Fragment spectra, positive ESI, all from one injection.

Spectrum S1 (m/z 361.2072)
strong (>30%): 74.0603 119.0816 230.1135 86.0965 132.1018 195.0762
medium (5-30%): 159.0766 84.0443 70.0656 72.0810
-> [M+H]+ of C15H28N4O6; a weak lead is Thr-Gln-Ile, CCC(C)C(NC(=O)C(CCC(N)=O)NC(=O)C(N)C(C)O)C(=O)O or something close to it. It comes off at 1.0 min.
Assigned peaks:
  m/z 70.0656 C4H8N+
  m/z 72.0810 C4H10N+
  m/z 74.0603 C3H8NO+
  m/z 84.0443 C4H6NO+
  m/z 86.0965 C5H12N+
  m/z 119.0816 C4H11N2O2+
  m/z 132.1018 C6H14NO2+
  m/z 159.0766 C6H11N2O3+
  m/z 195.0762 C9H11N2O3+
  m/z 230.1135 C9H16N3O4+
Chance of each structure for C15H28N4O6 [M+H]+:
  Thr-Gln-Leu, CC(C)CC(NC(=O)C(CCC(N)=O)NC(=O)C(N)C(C)O)C(=O)O, p=17%
  Thr-Gln-Ile, CCC(C)C(NC(=O)C(CCC(N)=O)NC(=O)C(N)C(C)O)C(=O)O, p=9%
  something else, p=74%

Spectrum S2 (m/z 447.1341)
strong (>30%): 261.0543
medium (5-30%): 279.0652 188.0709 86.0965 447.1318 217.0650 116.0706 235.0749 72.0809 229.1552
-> Formula candidates: C28H19N2O4+ 0.64; C20H23N4O6S+ 0.31. The first would be C28H18N2O4 as [M+H]+. If C28H19N2O4+: fragments: 279.0652 C17H11O4+, 261.0543 C17H9O3+, 235.0749 C16H11O2+, 217.0650 C16H9O+, 188.0709 C11H10NO2+. It comes off at 1.0 min.

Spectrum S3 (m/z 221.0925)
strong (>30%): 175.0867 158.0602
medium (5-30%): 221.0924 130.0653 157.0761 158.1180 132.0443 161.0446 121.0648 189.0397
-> Tentatively Oxindolylalanine, NC(CC1C(=O)Nc2ccccc21)C(=O)O (C11H12N2O3, [M+H]+). It comes off at 1.0 min.
Assigned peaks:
  m/z 121.0648 C8H9O+
  m/z 130.0653 C9H8N+
  m/z 132.0443 C8H6NO+
  m/z 157.0761 C10H9N2+
  m/z 158.0602 C10H8NO+
  m/z 175.0867 C10H11N2O+
  m/z 221.0924 C11H13N2O3+ precursor
Chance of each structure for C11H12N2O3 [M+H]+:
  Oxindolylalanine, NC(CC1C(=O)Nc2ccccc21)C(=O)O, p=62%
  O=C(O)C1CC2c3ccccc3NOC2N1, p=4%
  2-(3-amino-2-oxo-3,4-dihydro-1H-quinolin-4-yl)acetic acid, NC1C(=O)Nc2ccccc2C1CC(=O)O, p=4%
  O=C(O)C1CC2(O)c3ccccc3NC2N1, p=3%
  something else, p=27%

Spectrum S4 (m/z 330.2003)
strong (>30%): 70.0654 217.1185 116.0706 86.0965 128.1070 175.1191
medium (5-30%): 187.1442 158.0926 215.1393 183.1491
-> Tentative composition C15H28N3O5+. It comes off at 1.0 min.
Assigned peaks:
  m/z 70.0654 C4H8N+
  m/z 86.0965 C5H12N+
  m/z 116.0706 C5H10NO2+
  m/z 128.1070 C7H14NO+
  m/z 158.0926 C6H12N3O2+
  m/z 183.1491 C10H19N2O+
  m/z 187.1442 C9H19N2O2+
  m/z 215.1393 C10H19N2O3+
  m/z 217.1185 C9H17N2O4+
Chance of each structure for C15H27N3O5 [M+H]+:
  Ile-Pro-Thr, CCC(C)C(N)C(=O)N1CCCC1C(=O)NC(C(=O)O)C(C)O, p=7%
  Leu-Pro-Thr, CC(C)CC(N)C(=O)N1CCCC1C(=O)NC(C(=O)O)C(C)O, p=3%
  something else, p=90%

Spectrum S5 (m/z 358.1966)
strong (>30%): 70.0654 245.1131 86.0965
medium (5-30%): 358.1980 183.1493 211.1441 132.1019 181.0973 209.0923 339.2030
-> [M+H]+ of C16H27N3O6; a weak lead is Ile-Pro-Glu, CCC(C)C(N)C(=O)N1CCCC1C(=O)NC(CCC(=O)O)C(=O)O or something close to it. It comes off at 0.9 min.
Assigned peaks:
  m/z 70.0654 C4H8N+
  m/z 86.0965 C5H12N+
  m/z 132.1019 C6H14NO2+
  m/z 181.0973 C9H13N2O2+
  m/z 183.1493 C10H19N2O+
  m/z 209.0923 C10H13N2O3+
  m/z 211.1441 C11H19N2O2+
  m/z 245.1131 C10H17N2O5+
  m/z 358.1980 C16H28N3O6+ precursor
Chance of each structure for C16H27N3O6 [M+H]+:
  Ile-Pro-Glu, CCC(C)C(N)C(=O)N1CCCC1C(=O)NC(CCC(=O)O)C(=O)O, p=13%
  Leu-Pro-Glu, CC(C)CC(N)C(=O)N1CCCC1C(=O)NC(CCC(=O)O)C(=O)O, p=10%
  something else, p=77%

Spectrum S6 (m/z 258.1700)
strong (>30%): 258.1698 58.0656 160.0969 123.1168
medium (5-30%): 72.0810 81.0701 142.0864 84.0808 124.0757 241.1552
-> Tentatively 4-oxo-4-(2,2,6,6-tetramethylpiperidin-4-yl)oxybutanoic acid, CC1(C)CC(OC(=O)CCC(=O)O)CC(C)(C)N1 (C13H23NO4, [M+H]+). It comes off at 0.9 min.
Assigned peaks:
  m/z 58.0656 C3H8N+
  m/z 72.0810 C4H10N+
  m/z 81.0701 C6H9+
  m/z 84.0808 C5H10N+
  m/z 123.1168 C9H15+
  m/z 124.0757 C7H10NO+
  m/z 142.0864 C7H12NO2+
  m/z 160.0969 C7H14NO3+
  m/z 258.1698 C13H24NO4+ precursor
Chance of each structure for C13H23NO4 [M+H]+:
  4-oxo-4-(2,2,6,6-tetramethylpiperidin-4-yl)oxybutanoic acid, CC1(C)CC(OC(=O)CCC(=O)O)CC(C)(C)N1, p=67%
  COC(=O)CC(=O)OC1CC(C)(C)NC(C)(C)C1, p=4%
  something else, p=29%

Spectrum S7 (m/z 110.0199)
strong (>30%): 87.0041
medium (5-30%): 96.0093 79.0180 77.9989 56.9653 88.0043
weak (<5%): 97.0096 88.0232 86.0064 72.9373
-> Reads as magnesium adduct ion (MgC2H7O2Na+). This scan alone may not settle the call. It comes off at 0.9 min.

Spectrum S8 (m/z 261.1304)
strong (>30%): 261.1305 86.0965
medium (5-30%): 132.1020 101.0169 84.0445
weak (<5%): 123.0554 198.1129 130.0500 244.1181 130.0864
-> Low-mass fragments fit 86.0965 C5H12N+, 84.0445 C4H6NO+. It comes off at 1.0 min.

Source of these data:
Source given for the study: environmental samples
Instrument: Q Exactive
Preparation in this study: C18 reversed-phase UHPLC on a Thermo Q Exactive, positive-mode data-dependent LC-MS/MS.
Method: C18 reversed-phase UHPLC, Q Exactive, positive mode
Study: EMP 500 Metabolomics
Keywords: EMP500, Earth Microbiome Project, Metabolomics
